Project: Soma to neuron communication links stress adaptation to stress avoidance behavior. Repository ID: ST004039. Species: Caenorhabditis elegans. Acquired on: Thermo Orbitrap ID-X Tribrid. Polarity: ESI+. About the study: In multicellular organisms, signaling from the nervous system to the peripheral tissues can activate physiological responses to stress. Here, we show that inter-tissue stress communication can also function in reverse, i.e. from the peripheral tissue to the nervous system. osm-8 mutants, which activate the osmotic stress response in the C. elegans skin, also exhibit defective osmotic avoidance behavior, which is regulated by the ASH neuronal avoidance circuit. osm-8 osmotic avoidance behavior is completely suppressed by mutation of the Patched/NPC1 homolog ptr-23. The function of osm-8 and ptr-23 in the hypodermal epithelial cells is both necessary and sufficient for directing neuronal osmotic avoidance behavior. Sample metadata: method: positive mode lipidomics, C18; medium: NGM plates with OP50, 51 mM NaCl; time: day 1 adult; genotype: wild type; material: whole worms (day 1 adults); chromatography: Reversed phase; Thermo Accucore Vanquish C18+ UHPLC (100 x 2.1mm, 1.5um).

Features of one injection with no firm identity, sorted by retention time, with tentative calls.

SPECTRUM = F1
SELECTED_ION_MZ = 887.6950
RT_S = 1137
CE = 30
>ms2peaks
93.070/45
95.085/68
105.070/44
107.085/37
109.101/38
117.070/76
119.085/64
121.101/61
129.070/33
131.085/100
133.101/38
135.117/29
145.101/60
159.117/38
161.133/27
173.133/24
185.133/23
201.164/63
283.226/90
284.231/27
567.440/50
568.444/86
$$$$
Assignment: Ion formula probably C57H92NO6+.

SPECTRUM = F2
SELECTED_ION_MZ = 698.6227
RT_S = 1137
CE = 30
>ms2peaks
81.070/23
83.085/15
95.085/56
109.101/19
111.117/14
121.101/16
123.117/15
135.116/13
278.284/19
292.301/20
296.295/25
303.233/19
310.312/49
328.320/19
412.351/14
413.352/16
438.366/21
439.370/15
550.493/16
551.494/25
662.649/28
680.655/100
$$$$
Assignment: Fragments with one fitting formula: 135.116 C10H15+, 123.117 C9H15+, 121.101 C9H13+, 111.117 C8H15+, 109.101 C8H13+, 95.085 C7H11+, 83.085 C6H11+, 81.070 C6H9+. The spectrum may be mixed.

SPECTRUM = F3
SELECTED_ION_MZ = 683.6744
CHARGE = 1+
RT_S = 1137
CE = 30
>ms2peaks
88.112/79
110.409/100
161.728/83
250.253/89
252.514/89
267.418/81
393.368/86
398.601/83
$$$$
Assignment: Ion formula probably C43H88NO4+. What was isolated is the M+1 isotope of that ion. The spectrum may be mixed.

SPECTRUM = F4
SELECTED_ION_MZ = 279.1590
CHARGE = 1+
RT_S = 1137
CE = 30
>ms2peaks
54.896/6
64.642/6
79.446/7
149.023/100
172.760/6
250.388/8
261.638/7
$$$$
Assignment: Composition C16H23O4+; not identified further. A better scan would help confirm this.
Possible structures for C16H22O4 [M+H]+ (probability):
- Dibutyl phthalate, CCCCOC(=O)c1ccccc1C(=O)OCCCC 0.23
- Octyl hydrogen phthalate, CCCCCCCCOC(=O)c1ccccc1C(=O)O 0.05
- Diisobutyl phthalate, CC(C)COC(=O)c1ccccc1C(=O)OCC(C)C 0.04
- none of these 0.68

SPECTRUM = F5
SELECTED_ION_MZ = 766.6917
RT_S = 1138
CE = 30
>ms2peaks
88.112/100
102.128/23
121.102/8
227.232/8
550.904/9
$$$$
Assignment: Ion formula probably C47H92NO6+.

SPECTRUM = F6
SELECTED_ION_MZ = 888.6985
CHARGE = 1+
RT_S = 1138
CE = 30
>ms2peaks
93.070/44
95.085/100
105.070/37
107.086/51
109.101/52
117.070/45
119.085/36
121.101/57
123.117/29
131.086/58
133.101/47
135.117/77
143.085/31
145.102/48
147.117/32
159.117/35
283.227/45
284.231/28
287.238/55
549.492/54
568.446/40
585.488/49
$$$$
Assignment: Fragments with one fitting formula: 133.101 C10H13+, 121.101 C9H13+, 119.085 C9H11+, 109.101 C8H13+, 107.086 C8H11+, 105.070 C8H9+, 95.085 C7H11+, 93.070 C7H9+. The spectrum may be mixed.

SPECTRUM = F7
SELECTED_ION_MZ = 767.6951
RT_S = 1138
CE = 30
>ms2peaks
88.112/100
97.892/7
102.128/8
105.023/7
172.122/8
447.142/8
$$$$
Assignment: Ion formula probably C47H92NO6+. What was isolated is the M+1 isotope of that ion.

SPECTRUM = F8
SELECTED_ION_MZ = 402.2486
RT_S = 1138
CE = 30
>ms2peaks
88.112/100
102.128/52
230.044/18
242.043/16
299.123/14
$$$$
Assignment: Ion formula probably C20H36NO7+. A better scan would help confirm this. The spectrum may be mixed.

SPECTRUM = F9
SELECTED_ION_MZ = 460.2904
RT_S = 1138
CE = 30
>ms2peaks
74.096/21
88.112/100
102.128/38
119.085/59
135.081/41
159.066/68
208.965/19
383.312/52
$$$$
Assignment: Fragments with one fitting formula: 159.066 C8H7N4+, 135.081 C9H11O+, 119.085 C9H11+, 102.128 C6H16N+, 88.112 C5H14N+, 74.096 C4H12N+. The spectrum may be mixed.

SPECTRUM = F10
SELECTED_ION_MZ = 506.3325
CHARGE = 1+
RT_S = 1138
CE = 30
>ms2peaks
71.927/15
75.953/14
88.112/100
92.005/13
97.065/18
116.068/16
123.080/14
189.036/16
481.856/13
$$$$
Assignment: Fragments with one fitting formula: 123.080 C8H11O+, 88.112 C5H14N+. Tentative formulas, best first: C25H48NO9+ (score 0.12, explains 34%).

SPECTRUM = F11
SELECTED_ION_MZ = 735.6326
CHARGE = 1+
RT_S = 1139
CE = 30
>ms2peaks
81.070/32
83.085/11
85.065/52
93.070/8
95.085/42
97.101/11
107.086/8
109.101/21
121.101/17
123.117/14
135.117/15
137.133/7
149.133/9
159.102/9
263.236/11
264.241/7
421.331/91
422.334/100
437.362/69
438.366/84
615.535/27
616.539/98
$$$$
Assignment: Composition C45H84NO6+; not identified further. What was isolated is the M+1 isotope of that ion.

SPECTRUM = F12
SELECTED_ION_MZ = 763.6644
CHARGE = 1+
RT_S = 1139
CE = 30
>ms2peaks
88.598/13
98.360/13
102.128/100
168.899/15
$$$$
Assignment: Ion formula probably C47H88NO6+. What was isolated is the M+1 isotope of that ion.

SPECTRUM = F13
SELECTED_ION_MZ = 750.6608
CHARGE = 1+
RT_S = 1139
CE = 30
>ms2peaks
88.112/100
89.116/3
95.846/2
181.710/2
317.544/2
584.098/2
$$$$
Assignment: Ion formula probably C46H88NO6+. A better scan would help confirm this. The spectrum may be mixed.

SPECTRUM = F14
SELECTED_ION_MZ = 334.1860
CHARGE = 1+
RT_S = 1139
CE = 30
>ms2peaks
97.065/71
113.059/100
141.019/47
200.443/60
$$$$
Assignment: Ion formula probably C15H28NO7+.

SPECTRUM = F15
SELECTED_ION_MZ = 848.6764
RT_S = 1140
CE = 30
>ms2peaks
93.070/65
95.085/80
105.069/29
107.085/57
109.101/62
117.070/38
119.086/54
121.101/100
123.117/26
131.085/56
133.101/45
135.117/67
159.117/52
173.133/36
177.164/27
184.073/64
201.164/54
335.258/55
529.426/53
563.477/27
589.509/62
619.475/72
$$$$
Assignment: Fragments with one fitting formula: 135.117 C10H15+, 133.101 C10H13+, 131.085 C10H11+, 121.101 C9H13+, 109.101 C8H13+, 107.085 C8H11+, 95.085 C7H11+, 93.070 C7H9+. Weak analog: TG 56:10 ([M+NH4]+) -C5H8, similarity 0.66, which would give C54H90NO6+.

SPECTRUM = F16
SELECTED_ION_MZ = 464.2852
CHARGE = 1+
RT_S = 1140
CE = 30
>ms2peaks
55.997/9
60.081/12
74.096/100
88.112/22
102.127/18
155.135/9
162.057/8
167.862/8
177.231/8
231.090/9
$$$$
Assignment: Ion formula probably C22H42NO9+. This ion alone may not settle the call. The spectrum may be mixed.

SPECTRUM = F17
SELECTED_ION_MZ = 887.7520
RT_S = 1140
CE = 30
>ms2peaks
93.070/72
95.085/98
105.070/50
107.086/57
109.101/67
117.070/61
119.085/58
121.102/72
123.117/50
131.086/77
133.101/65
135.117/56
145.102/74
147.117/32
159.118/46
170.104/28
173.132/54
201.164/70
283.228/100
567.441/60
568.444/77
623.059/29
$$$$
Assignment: Fragments with one fitting formula: 173.132 C13H17+, 135.117 C10H15+, 133.101 C10H13+, 119.085 C9H11+, 117.070 C9H9+, 107.086 C8H11+, 95.085 C7H11+, 93.070 C7H9+. The spectrum may be mixed.

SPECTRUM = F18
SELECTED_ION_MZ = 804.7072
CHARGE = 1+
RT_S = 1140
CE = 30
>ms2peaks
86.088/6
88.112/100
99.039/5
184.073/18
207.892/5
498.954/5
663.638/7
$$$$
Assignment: Ion formula probably C50H94NO6+. A better scan would help confirm this.

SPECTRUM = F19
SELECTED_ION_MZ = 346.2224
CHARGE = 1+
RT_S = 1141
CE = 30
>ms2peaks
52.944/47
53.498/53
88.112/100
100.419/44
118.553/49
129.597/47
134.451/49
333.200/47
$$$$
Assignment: Ion formula probably C17H32NO6+. A better scan would help confirm this. Some main peaks are unassigned, so the spectrum may be mixed.

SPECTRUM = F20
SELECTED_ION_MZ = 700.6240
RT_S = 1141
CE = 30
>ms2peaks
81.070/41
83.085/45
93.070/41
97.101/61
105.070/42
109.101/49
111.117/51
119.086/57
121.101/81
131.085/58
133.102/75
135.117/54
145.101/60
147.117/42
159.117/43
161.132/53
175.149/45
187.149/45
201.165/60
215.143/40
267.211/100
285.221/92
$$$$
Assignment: C45H82NO4+; most likely C45H78O4 as [M+NH4]+. No structure assigned.

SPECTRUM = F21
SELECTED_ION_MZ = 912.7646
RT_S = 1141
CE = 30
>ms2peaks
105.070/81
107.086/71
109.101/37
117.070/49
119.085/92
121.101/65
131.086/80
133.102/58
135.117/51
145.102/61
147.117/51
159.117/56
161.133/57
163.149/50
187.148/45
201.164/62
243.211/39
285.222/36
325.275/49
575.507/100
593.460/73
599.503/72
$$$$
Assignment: Ion formula probably C57H102NO7+.

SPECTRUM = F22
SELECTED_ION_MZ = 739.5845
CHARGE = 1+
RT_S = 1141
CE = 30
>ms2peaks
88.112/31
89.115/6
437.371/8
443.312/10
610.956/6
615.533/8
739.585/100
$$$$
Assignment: Composition C45H80NaO6+; not identified further. This ion alone may not settle the call.
